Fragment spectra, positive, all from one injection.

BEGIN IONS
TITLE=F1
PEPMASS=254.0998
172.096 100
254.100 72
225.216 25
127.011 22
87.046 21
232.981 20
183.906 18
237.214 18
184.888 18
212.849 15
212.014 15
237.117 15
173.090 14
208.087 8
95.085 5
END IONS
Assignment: Ion formula probably C10H17NNaO5+. A better scan would help confirm this. tR 430 s.

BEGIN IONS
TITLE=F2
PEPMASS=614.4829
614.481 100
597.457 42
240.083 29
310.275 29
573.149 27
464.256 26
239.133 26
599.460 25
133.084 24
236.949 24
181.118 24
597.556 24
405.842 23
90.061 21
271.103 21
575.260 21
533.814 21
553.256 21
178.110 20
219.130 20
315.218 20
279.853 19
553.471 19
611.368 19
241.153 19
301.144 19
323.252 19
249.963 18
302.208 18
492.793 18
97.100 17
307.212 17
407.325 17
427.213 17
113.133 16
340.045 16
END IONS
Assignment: Ion formula C31H68NO10+; adduct and structure open. A better scan would help confirm this. tR 430 s.

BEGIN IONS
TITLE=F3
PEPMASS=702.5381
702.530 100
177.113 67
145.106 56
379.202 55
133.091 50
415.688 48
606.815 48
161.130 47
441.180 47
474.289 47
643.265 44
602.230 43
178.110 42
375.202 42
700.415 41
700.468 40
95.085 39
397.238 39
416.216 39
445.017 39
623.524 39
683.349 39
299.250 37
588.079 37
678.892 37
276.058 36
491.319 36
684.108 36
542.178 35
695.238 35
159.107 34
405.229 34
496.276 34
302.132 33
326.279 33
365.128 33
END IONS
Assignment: Ion formula probably C35H76NO12+. A better scan would help confirm this. Much of the strong signal is not assigned to this ion. tR 431 s.

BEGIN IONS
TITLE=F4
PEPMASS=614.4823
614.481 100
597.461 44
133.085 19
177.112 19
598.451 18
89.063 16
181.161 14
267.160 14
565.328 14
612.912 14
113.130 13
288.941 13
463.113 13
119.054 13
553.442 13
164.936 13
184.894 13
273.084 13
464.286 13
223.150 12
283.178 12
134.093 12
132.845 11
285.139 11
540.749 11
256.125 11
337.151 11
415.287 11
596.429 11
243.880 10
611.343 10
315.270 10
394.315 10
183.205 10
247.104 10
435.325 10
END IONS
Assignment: Ion formula C31H68NO10+; adduct and structure open. A better scan would help confirm this. tR 432 s.

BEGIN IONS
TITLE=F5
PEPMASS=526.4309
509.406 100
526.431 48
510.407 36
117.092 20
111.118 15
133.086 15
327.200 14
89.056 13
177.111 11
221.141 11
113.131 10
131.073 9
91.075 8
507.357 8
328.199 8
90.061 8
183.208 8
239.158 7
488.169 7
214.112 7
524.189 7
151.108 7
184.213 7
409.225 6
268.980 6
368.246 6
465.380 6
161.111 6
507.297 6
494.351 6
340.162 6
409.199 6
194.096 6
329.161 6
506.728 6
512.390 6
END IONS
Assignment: Likely formula C27H56O8 ([M+NH4]+, ion C27H60NO8+). Likely class: Organooxygen compounds. A better scan would help confirm this. tR 434 s.
Peak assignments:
  91.075 C4H11O2+
  111.118 C8H15+
  113.131 C8H17+
  327.200 C14H31O8+
  328.199 C13H30NO8+
  465.380 C25H53O7+ loss of C2H7NO
  509.406 C27H57O8+ loss of NH3
  526.431 precursor
Structure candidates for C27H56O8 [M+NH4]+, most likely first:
  CCCCCCCCCCCCCOCCOCCOCCOCCOCCOCCOCCO, p=0.18
  CC(C)CCCCCCCCCCOCCOCCOCCOCCOCCOCCOCCO, p=0.13
  something else, p=0.69

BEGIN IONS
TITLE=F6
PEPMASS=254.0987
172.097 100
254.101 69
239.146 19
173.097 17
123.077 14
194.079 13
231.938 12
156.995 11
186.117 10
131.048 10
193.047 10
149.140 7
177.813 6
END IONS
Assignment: Likely formula C10H17NO5 ([M+Na]+, ion C10H17NNaO5+). A better scan would help confirm this. tR 434 s.
Peak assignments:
  123.077 C6H12NaO+
  131.048 C9H7O+
  172.097 C8H14NO3+ loss of C2H3NaO2
  193.047 C8H10NaO4+ loss of C2H7NO
  194.079 C8H13NNaO3+ loss of C2H4O2
  254.101 precursor
Structure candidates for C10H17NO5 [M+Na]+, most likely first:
  2-[acetyl(2-acetyloxyethyl)amino]ethyl acetate, CC(=O)OCCN(CCOC(C)=O)C(C)=O, p=0.33
  something else, p=0.67

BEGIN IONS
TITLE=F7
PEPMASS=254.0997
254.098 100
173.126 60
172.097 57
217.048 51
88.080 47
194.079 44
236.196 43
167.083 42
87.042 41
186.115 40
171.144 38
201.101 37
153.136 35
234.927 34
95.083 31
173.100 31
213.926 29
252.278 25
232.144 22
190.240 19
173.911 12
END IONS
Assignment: Ion formula probably C10H17NNaO5+. A better scan would help confirm this. Much of the strong signal is not assigned to this ion. tR 436 s.

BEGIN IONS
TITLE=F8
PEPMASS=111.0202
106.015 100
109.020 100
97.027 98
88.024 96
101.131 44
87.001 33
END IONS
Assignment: Ion formula probably C2H8O3P+. A better scan would help confirm this. tR 439 s.

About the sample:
Organism: Homo sapiens
Instrument: maXis
This injection: treatment: personal products before study; method: C18 positive ESI, maXis Q-TOF; time: week 0; material: skin swab, Foot; clinical group: healthy
Dataset: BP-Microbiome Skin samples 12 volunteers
